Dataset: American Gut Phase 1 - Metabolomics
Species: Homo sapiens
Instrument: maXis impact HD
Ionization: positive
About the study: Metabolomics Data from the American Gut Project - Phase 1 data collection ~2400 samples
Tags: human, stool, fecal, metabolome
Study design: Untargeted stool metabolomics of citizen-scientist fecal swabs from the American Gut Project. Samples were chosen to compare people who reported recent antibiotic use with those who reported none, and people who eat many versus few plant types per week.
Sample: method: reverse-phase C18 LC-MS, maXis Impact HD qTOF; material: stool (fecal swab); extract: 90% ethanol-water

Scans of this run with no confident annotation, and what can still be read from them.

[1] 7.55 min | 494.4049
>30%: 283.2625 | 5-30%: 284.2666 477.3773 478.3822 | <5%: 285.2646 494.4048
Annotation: Ion formula C26H56NO7+; adduct and structure open. Some main peaks are unassigned, so the spectrum may be mixed.

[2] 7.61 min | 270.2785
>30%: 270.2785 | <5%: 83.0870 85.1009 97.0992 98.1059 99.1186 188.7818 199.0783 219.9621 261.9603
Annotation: Tentative composition C17H36NO+.

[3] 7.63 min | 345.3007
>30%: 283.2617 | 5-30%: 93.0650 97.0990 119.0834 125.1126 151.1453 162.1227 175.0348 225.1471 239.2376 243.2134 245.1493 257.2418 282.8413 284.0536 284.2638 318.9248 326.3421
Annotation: Tentative composition C20H41O4+.
Chance of each structure for C20H40O4 [M+H]+: 2-(2-hydroxyethoxy)ethyl hexadecanoate, CCCCCCCCCCCCCCCC(=O)OCCOCCO 0.28 | 2-(2-hydroxyethoxy)ethyl 2-hexyldecanoate, CCCCCCCCC(CCCCCC)C(=O)OCCOCCO 0.06 | 14-(1-hydroxyethoxy)-3,3,14-trimethylpentadecanoic acid, CC(O)OC(C)(C)CCCCCCCCCCC(C)(C)CC(=O)O 0.05 | methyl 18-(hydroxymethoxy)octadecanoate, COC(=O)CCCCCCCCCCCCCCCCCOCO 0.05 | 2-hydroxyethyl 8-hydroxyoctadecanoate, CCCCCCCCCCC(O)CCCCCCC(=O)OCCO 0.04 | none of these 0.52
Peaks: m/z 283.2617 C18H35O2+ (C2H6O2 lost) | m/z 239.2376 C16H31O+

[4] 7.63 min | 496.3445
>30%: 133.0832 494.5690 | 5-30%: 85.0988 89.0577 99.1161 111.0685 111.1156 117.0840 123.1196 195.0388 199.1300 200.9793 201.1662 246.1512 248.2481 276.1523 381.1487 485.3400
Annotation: Tentative composition C28H50NO4S+.

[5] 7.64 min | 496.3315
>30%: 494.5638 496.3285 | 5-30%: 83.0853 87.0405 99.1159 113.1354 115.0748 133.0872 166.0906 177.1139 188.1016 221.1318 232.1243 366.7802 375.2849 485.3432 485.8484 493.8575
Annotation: Low-mass fragments fit 99.1159 C7H15+, 83.0853 C6H11+.

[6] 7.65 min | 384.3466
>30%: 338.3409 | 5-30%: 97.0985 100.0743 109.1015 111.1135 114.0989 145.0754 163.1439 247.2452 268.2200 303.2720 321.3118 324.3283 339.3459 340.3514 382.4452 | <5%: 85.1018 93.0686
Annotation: C23H46NO3+; most likely C23H45NO3 as [M+H]+. No structure assigned.
Peaks: m/z 338.3409 C22H44NO+ (CH2O2 lost) | m/z 109.1015 C8H13+ | m/z 85.1018 C6H13+

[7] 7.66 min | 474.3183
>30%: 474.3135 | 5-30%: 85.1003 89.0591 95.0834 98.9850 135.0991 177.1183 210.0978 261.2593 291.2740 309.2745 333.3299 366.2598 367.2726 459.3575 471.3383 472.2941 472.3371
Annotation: Low-mass fragments fit 89.0591 C4H9O2+, 85.1003 C6H13+. Commonly read as 89.0591 (polyethylene glycol unit), though other structures fit.

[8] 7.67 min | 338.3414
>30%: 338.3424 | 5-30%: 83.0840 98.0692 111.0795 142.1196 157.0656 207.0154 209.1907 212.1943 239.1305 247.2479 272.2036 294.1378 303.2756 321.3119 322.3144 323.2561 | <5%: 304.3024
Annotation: Ion formula C22H44NO+; adduct and structure open. This scan alone may not settle the call.

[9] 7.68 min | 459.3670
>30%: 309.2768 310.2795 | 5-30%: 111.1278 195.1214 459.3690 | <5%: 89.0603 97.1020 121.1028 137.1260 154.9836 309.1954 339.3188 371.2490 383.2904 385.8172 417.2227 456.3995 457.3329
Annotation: C26H51O6+; most likely C26H50O6 as [M+H]+. No structure assigned. This scan alone may not settle the call.
Peaks: m/z 459.3690 C26H51O6+ precursor | m/z 309.2768 C20H37O2+ | m/z 195.1214 C8H19O5+ | m/z 97.1020 C7H13+

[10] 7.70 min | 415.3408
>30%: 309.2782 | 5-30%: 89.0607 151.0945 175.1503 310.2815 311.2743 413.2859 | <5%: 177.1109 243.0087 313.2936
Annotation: Tentatively 2-[2-(2-hydroxyethoxy)ethoxy]ethyl (Z)-octadec-9-enoate, CCCCCCCCC=CCCCCCCCC(=O)OCCOCCOCCO or a related isomer (C24H46O5, [M+H]+). Class: Fatty Acyls. This scan alone may not settle the call.
Chance of each structure for C24H46O5 [M+H]+: 2-[2-(2-hydroxyethoxy)ethoxy]ethyl (Z)-octadec-9-enoate, CCCCCCCCC=CCCCCCCCC(=O)OCCOCCOCCO 0.55 | none of these 0.45
Peaks: m/z 311.2743 C23H35+ | m/z 309.2782 C20H37O2+

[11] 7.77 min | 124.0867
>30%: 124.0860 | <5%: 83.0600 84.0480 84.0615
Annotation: Ion formula C6H10N3+; adduct and structure open.

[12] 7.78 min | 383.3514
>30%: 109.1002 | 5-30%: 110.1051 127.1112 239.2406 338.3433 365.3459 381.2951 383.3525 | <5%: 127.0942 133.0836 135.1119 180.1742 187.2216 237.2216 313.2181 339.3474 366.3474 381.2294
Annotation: Ion formula C24H47O3+; adduct and structure open. This scan alone may not settle the call.
Peaks: m/z 383.3525 C24H47O3+ precursor | m/z 127.1112 C8H15O+ | m/z 109.1002 C8H13+

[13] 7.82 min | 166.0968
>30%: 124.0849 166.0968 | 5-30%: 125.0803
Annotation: Tentative composition C8H12N3O+. This scan alone may not settle the call.

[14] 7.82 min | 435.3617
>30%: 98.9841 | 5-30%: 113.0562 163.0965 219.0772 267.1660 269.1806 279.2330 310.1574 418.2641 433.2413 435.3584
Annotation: Tentatively Tris(2-ethylhexyl)phosphate, CCCCC(CC)COP(=O)(OCC(CC)CCCC)OCC(CC)CCCC or a related isomer (C24H51O4P, [M+H]+). Class: Organic phosphoric acids and derivatives. This scan alone may not settle the call.
Chance of each structure for C24H51O4P [M+H]+: Tris(2-ethylhexyl)phosphate, CCCCC(CC)COP(=O)(OCC(CC)CCCC)OCC(CC)CCCC 0.31 | didodecyl hydrogen phosphate, CCCCCCCCCCCCOP(=O)(O)OCCCCCCCCCCCC 0.07 | trioctyl phosphate, CCCCCCCCOP(=O)(OCCCCCCCC)OCCCCCCCC 0.05 | none of these 0.57
Peaks: m/z 435.3584 C24H52O4P+ precursor | m/z 98.9841 H4O4P+

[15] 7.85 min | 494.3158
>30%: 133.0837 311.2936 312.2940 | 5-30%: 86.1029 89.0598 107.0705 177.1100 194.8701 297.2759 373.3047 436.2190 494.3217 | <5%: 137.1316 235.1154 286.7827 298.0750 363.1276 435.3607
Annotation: Low-mass fragments fit 107.0705 C4H11O3+, 89.0598 C4H9O2+. Commonly read as 89.0598 (polyethylene glycol unit), though other structures fit.
